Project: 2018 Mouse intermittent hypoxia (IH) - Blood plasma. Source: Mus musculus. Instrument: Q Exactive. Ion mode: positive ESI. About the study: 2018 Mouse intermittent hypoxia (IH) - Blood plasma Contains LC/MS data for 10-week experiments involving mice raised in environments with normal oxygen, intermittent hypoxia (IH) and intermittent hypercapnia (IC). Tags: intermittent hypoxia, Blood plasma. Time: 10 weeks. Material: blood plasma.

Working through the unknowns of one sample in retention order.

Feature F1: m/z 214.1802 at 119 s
strong (>30%): 58.0656 [C3H8N+ (C9H16O2 lost)] 86.0965 [C5H12N+ (C7H12O2 lost)] 128.1073 [C7H14NO+ (C5H10O lost)] 132.1023 [C6H14NO2+ (C6H10 lost)] 141.0914 [C8H13O2+ (C4H11N lost)]
medium (5-30%): 74.0967 [C4H12N+ (C8H12O2 lost)] 81.0701 [C6H9+ (C6H15NO2 lost)] 83.0493 [C5H7O+ (C7H17NO lost)] 95.0492 [C6H7O+ (C6H17NO lost)] 95.0856 [C7H11+ (C5H13NO2 lost)] 99.0805 [C6H11O+ (C6H13NO lost)] 113.0963 [C7H13O+ (C5H11NO lost)] 131.9303 141.0009 149.9406 158.0272 179.1071 214.1805 [precursor]
Interpretation: Best ion formula, uncertain: C12H24NO2+.

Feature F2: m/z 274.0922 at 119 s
strong (>30%): 116.0708 [C5H10NO2+ (C6H6O5 lost)] 121.0287 [C7H5O2+ (C4H11NO5 lost)] 167.0343 [C8H7O4+ (C3H9NO3 lost)] 232.9282
medium (5-30%): 60.0448 [C2H6NO+] 70.0654 [C4H8N+] 104.0530 122.0605 [C7H8NO+ (C4H8O6 lost)] 130.0504 [C5H8NO3+ (C6H8O4 lost)] 151.0396 [C8H7O3+ (C3H9NO4 lost)] 160.0040 166.0501 [C8H8NO3+ (C3H8O4 lost)] 197.0450 [C9H9O5+ (C2H7NO2 lost)] 210.9514 218.0765 232.0817 [C9H14NO6+ (C2H2O lost)] 250.9385 274.0926 [precursor]
Interpretation: Best ion formula, uncertain: C11H16NO7+.
Structure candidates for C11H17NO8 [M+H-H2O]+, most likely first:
  5-N-Acetyl-2-deoxy-2,3-didehydro-neuraminic acid, CC(=O)NC1C(O)C=C(C(=O)O)OC1C(O)C(O)CO: 0.30
  other: 0.70

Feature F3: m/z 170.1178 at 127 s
strong (>30%): 55.0547 [C4H7+ (C5H9NO2 lost)] 72.0447 [C3H6NO+ (C6H10O lost)] 79.0544 [C6H7+ (C3H9NO2 lost)] 83.0857 [C6H11+ (C3H5NO2 lost)] 88.9527 89.0710 97.1013 [C7H13+ (C2H3NO2 lost)] 107.0857 [C8H11+ (CH5NO2 lost)] 125.0965 [C8H13O+ (CH3NO lost)] 128.9512 135.0808 [C9H11O+ (H2O + NH3 lost)] 153.0913 [C9H13O2+ (NH3 lost)] 170.1177 [precursor]
medium (5-30%): 93.0699 [C7H9+ (C2H7NO2 lost)] 111.0807 [C7H11O+ (C2H5NO lost)] 124.1124 [C8H14N+ (CH2O2 lost)] 142.1230 [C8H16NO+ (CO lost)] 146.9617
Interpretation: Composition C9H16NO2+; not identified further.

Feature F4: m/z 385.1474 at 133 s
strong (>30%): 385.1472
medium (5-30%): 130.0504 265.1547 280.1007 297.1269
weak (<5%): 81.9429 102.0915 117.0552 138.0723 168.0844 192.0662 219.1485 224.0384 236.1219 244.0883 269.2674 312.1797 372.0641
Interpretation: Fragments with one fitting formula: 130.0504 C5H8NO3+, 117.0552 C5H9O3+, 102.0915 C5H12NO+. No confident formula. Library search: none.

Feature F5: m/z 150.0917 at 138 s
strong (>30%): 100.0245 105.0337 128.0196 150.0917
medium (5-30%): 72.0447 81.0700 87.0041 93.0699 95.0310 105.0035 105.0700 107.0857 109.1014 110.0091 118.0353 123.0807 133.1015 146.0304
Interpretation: Composition C9H12NO+; not identified further.

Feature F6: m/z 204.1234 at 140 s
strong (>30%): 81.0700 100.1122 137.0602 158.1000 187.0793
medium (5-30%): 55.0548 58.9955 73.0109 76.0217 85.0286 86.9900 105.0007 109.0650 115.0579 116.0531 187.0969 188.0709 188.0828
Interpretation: Best ion formula, uncertain: C9H18NO4+.

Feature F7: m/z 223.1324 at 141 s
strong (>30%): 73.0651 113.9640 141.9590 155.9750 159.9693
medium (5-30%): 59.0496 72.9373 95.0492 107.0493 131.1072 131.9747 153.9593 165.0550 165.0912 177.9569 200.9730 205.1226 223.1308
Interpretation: Best ion formula, uncertain: C13H19O3+. Some main peaks are unassigned, so the spectrum may be mixed.

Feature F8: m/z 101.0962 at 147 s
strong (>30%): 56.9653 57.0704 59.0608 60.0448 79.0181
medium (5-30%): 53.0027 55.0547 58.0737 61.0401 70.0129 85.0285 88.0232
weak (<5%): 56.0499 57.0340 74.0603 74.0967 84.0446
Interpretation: Likely formula C6H12O ([M+H]+, ion C6H13O+). Some main peaks are unassigned, so the spectrum may be mixed.

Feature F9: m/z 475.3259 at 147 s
strong (>30%): 475.3256 [precursor]
medium (5-30%): 84.0809 [C5H10N+] 86.0965 [C5H12N+] 110.0715 [C5H8N3+] 129.1025 [C6H13N2O+] 136.0762 [C8H10NO+] 140.0687 [C5H11NNaO2+]
weak (<5%): 63.0496 76.9907 89.0598 100.0592 119.0495 [C8H7O+] 165.0042 165.1240 [C6H17N2O3+] 175.1347 323.1891
Interpretation: Tentatively O=C1CCCCC(=O)NCCCCCCNC(=O)CCCCC(=O)NCCCCCCN1 (C24H44N4O4, [M+Na]+). Class: Lactams. Another ion of the same compound would help confirm this.

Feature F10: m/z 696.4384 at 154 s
strong (>30%): 89.0598 [C4H9O2+ from *CCOCCO] 133.0864 [C6H13O3+ from *CCOCCOCCO]
medium (5-30%): 87.0442 [C4H7O2+] 177.1123 [C8H17O4+ from *CCOCCOCCOCCO]
weak (<5%): 73.0651 90.0632 103.0392 131.0708 [C6H11O3+] 134.0898
Interpretation: Likely HO-PEG15-OH, OCCOCCOCCOCCOCCOCCOCCOCCOCCOCCOCCOCCOCCOCCOCCO (C30H62O16, [M+NH4]+). Class: Organooxygen compounds.
Structure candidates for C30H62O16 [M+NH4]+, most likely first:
  HO-PEG15-OH, OCCOCCOCCOCCOCCOCCOCCOCCOCCOCCOCCOCCOCCOCCOCCO: 0.89
  other: 0.11

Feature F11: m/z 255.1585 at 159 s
strong (>30%): 81.0701 [C6H9+ (C8H14O4 lost)] 84.9598 219.1378 [C14H19O2+ (2 H2O lost)] 232.9276 255.1583 [precursor]
medium (5-30%): 69.0703 [C5H9+ (C9H14O4 lost)] 71.0495 [C4H7O+ (C10H16O3 lost)] 95.0856 [C7H11+ (C7H12O4 lost)] 99.0441 [C5H7O2+ (C9H16O2 lost)] 121.1015 [C9H13+ (C5H10O4 lost)] 123.0807 [C8H11O+ (C6H12O3 lost)] 135.1175 [C10H15+ (C4H8O4 lost)] 158.9279 163.1119 [C11H15O+ (C3H8O3 lost)] 176.9392 199.0763 237.1485 [C14H21O3+ (H2O lost)] 250.9387
Interpretation: Best ion formula, uncertain: C14H23O4+. This spectrum alone may not be enough to confirm it.

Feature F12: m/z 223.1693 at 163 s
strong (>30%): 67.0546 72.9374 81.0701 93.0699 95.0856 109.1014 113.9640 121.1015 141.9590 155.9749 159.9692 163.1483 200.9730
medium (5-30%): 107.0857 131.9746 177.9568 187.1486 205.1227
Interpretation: Best ion formula, uncertain: C14H23O2+.

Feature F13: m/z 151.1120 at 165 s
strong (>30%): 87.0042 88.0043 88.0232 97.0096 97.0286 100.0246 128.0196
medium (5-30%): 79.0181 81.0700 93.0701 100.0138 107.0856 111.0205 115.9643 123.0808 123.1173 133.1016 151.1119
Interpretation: Composition C10H15O+; not identified further. Some main peaks are unassigned, so the spectrum may be mixed.

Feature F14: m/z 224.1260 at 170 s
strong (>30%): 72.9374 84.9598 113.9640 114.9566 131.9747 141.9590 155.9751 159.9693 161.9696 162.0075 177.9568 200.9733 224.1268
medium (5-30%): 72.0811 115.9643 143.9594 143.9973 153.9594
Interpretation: Reads as inorganic or metal-containing ion. This scan alone may not settle the call.

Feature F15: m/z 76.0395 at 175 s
strong (>30%): 58.0292 [C2H4NO+ (H2O lost)] 76.0396 [precursor]
medium (5-30%): 58.0656
weak (<5%): 59.0733
Interpretation: Best ion formula, uncertain: C2H6NO2+.
Structure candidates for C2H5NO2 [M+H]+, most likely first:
  Glycine, NCC(=O)O: 0.09
  2-hydroxyacetamide, NC(=O)CO: 0.09
  2-aminooxiran-2-ol, NC1(O)CO1: 0.05
  3-aminooxiran-2-ol, NC1OC1O: 0.04
  Acetohydroxamic acid, CC(=O)NO: 0.04
  other: 0.69

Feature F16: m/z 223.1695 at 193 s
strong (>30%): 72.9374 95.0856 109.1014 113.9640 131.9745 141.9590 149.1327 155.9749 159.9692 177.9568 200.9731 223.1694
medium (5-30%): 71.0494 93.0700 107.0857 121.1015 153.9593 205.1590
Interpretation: Best ion formula, uncertain: C14H23O2+. Some main peaks are unassigned, so the spectrum may be mixed.

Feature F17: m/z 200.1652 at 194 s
strong (>30%): 114.1280 [C7H16N+ (C4H6O2 lost)]
medium (5-30%): 115.1313 142.1593 [C9H20N+ (C2H2O2 lost)] 144.0447 156.1384 [C9H18NO+ (C2H4O lost)] 160.1333 [C8H18NO2+ (C3H4 lost)]
weak (<5%): 84.9598
Interpretation: Best ion formula, uncertain: C11H22NO2+.

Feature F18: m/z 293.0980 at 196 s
strong (>30%): 132.0660 [C5H10NO3+ (C5H7NO5 lost)] 160.0606 [C6H10NO4+ from *CCN(CC(=O)O)CC(=O)O]
medium (5-30%): 86.0602 [C4H8NO+] 88.0394 [C3H6NO2+] 101.0598 [C5H9O2+ (C5H8N2O6 lost)] 114.0553 [C5H8NO2+ (C5H9NO6 lost)] 149.0964 161.0640 177.0912 209.1178 227.1282 276.1960 293.0981 [precursor]
weak (<5%): 69.0703 74.0603 121.1016 [C9H13+ (CH4N2O8 lost)] 133.0694 167.1067
Interpretation: Likely EDTA, O=C(O)CN(CCN(CC(=O)O)CC(=O)O)CC(=O)O (C10H16N2O8, [M+H]+). Class: Carboxylic acids and derivatives.
Structure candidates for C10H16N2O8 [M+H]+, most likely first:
  EDTA, O=C(O)CN(CCN(CC(=O)O)CC(=O)O)CC(=O)O: 0.90
  other: 0.10

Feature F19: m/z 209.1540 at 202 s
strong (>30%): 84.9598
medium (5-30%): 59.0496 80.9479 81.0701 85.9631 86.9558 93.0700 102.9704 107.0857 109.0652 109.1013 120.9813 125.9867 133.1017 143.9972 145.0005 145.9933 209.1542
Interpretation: Composition C13H21O2+; not identified further. This scan alone may not settle the call. Some main peaks are unassigned, so the spectrum may be mixed.

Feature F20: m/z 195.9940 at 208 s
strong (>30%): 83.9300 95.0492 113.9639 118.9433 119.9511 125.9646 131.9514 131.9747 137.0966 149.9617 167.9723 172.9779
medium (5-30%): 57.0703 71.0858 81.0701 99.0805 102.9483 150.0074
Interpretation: Reads as inorganic or metal-containing ion. This scan alone may not settle the call.

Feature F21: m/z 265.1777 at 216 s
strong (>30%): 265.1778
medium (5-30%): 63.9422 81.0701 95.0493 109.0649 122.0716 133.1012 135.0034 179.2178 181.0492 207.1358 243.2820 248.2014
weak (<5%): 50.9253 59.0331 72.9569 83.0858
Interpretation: Fragments with one fitting formula: 122.0716 C6H8N3+, 83.0858 C6H11+, 81.0701 C6H9+. No confident formula. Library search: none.

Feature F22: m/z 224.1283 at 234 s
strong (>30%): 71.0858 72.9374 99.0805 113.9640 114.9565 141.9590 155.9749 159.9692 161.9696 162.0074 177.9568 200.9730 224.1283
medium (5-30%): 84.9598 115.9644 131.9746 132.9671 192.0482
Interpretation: Best ion formula, uncertain: C12H18NO3+. This scan alone may not settle the call. Some main peaks are unassigned, so the spectrum may be mixed.

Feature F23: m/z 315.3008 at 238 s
strong (>30%): 158.1540 [C9H20NO+ (C9H19NO lost)]
medium (5-30%): 56.9653 81.0700 [C6H9+] 84.9597 109.0650 [C7H9O+] 131.0860 [C10H11+ (C8H28N2O2 lost)] 158.1176 [C8H16NO2+ (C10H23N lost)] 159.1568 229.0744 247.0858 250.9003 268.9111 270.2430 [C16H32NO2+ (C2H7N lost)] 299.2008
weak (<5%): 57.0704 [C4H9+] 85.0649 [C5H9O+] 109.1014 [C8H13+] 253.1953
Interpretation: Best ion formula, uncertain: C18H39N2O2+.

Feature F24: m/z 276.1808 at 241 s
strong (>30%): 167.1067 [C10H15O2+ (C3H11NO3 lost)] 195.1019 [C11H15O3+ (C2H11NO2 lost)] 213.1125 [C11H17O4+ (C2H9NO lost)] 227.1279 [C12H19O4+ (CH7NO lost)] 235.1309
medium (5-30%): 55.0548 [C4H7+] 81.0699 [C6H9+ (C7H17NO5 lost)] 93.0700 [C7H9+ (C6H17NO5 lost)] 95.0857 [C7H11+ (C6H15NO5 lost)] 99.0805 [C6H11O+ (C7H15NO4 lost)] 99.9871 117.9979 121.1014 [C9H13+ (C4H13NO5 lost)] 137.0667 165.0702 223.2075 228.1308 244.0215
Interpretation: Best ion formula, uncertain: C13H26NO5+.

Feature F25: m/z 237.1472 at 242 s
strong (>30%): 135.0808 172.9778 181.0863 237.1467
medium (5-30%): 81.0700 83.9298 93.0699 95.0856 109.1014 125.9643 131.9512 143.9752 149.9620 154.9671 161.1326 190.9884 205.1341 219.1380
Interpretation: Best ion formula, uncertain: C12H22NaO3+. Some main peaks are unassigned, so the spectrum may be mixed.
